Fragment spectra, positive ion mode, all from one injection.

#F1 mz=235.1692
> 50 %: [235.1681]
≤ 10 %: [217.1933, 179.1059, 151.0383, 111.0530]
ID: Tentative composition C15H23O2+. Elutes at 577 s.

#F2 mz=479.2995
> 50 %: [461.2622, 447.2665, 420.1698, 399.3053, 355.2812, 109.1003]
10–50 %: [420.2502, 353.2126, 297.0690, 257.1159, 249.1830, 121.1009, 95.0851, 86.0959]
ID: Fragments with one fitting formula: 121.1009 C9H13+, 109.1003 C8H13+, 95.0851 C7H11+, 86.0959 C5H12N+. Elutes at 563 s.

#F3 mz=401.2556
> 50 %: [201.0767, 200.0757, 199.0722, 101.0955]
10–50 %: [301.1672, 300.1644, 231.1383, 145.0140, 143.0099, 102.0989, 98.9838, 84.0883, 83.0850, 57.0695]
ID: Fragments with one fitting formula: 101.0955 C6H13O+, 83.0850 C6H11+, 57.0695 C4H9+. Elutes at 575 s.

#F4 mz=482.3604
> 50 %: [104.1064 [C5H14NO+]]
10–50 %: [482.3580 [C24H53NO6P+ precursor], 184.0727 [C5H15NO4P+]]
≤ 10 %: [124.9993, 86.0959 [C5H12N+]]
ID: Likely the lipid LPC O-16:0 (C24H52NO6P, [M+H]+). Elutes at 569 s.

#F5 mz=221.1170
> 50 %: [221.1154 [C13H17O3+ precursor]]
10–50 %: [215.0483, 175.1110 [C12H15O+ (CH2O2 lost)], 165.0540 [C9H9O3+ (C4H8 lost)]]
≤ 10 %: [211.0531, 203.1061 [C13H15O2+ (H2O lost)], 201.0325, 197.0376, 193.1217 [C12H17O2+ (CO lost)], 191.0486, 187.0537, 161.0955 [C11H13O+ (C2H4O2 lost)], 137.0590 [C8H9O2+ (C5H8O lost)], 85.0279 [C4H5O2+]]
ID: Likely formula C13H16O3 ([M+H]+, ion C13H17O3+). Elutes at 561 s.

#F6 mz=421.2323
> 50 %: [421.2300 [C18H39NaO7P+ precursor], 321.1427 [C12H27NaO6P+]]
10–50 %: [341.2651 [C18H38NaO4+ (HPO3 lost)], 221.0529 [C6H15NaO5P+], 146.9814 [C2H5NaO4P+]]
≤ 10 %: [407.9941, 403.2609, 227.1998 [C14H27O2+], 213.1274, 203.0445, 149.0960 [C10H13O+], 133.1011 [C10H13+], 109.1004 [C8H13+], 107.0854 [C8H11+]]
ID: Tentatively Tri(butoxyethyl)phosphate, CCCCOCCOP(=O)(OCCOCCCC)OCCOCCCC (C18H39O7P, [M+Na]+). Class: Organic phosphoric acids and derivatives. Elutes at 576 s.
Candidates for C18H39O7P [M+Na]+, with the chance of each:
  Tri(butoxyethyl)phosphate, CCCCOCCOP(=O)(OCCOCCCC)OCCOCCCC, p=63%
  not listed, p=37%

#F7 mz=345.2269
> 50 %: [313.1783, 271.1682, 218.1658 [C15H22O+•], 129.0541 [C6H9O3+], 127.0384 [C6H7O3+]]
10–50 %: [327.1942, 267.1730, 261.1836 [C17H25O2+ (CH8O4 lost)], 233.1526 [C15H21O2+], 161.0801 [C7H13O4+], 153.1266 [C10H17O+], 143.0696 [C7H11O3+], 115.0748 [C6H11O2+], 111.0433 [C6H7O2+]]
ID: Likely formula C18H32O6 ([M+H]+, ion C18H33O6+). This scan alone may not settle the call. Elutes at 573 s.

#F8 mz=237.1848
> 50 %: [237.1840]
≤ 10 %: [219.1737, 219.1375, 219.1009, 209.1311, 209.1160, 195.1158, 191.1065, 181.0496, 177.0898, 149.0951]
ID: Tentative composition C15H25O2+. Another ion of the same compound would help confirm this. Elutes at 576 s.

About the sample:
Source given for the study: environmental samples
Instrument: LTQ Orbitrap Elite
Material: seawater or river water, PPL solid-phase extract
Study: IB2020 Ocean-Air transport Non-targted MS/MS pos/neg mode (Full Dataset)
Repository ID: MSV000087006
